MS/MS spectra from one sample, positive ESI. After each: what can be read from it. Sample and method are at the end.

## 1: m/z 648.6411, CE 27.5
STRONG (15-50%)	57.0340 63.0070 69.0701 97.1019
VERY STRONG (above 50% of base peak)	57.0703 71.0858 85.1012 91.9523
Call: By mass alone: 97.1019 C7H13+, 85.1012 C6H13+, 71.0858 C5H11+, 69.0701 C5H9+, 57.0703 C4H9+, 57.0340 C3H5O+. Formula: undetermined. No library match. Observed at 1355 s.

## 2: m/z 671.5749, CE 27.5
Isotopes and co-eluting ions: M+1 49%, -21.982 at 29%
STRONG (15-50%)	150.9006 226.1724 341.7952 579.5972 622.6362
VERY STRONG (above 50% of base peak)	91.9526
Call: Likely inorganic or metal-containing ion. Observed at 1621 s.

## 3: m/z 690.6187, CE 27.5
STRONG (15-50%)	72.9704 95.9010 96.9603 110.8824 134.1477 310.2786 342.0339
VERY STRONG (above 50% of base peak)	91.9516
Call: Likely inorganic or metal-containing ion. The spectrum may be mixed. Observed at 1851 s.

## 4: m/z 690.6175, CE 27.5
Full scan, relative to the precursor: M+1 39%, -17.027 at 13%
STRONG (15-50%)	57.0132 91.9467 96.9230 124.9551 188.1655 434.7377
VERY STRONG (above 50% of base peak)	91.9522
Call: Ion formula probably C47H80NO2+. Much of the strong signal is not assigned to this ion. Observed at 1952 s.

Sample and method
Organism or sample type: Mus musculus
Instrument: Thermo Q Exactive Orbitrap
Treatment: dimethyl fumarate
Medium: high-fat diet
Material: blood plasma
This injection: sample source: Plasma; chromatography: Reversed phase; Thermo Acclaim C30 (150 x 2.1mm,3um); diet: HFD
Dataset: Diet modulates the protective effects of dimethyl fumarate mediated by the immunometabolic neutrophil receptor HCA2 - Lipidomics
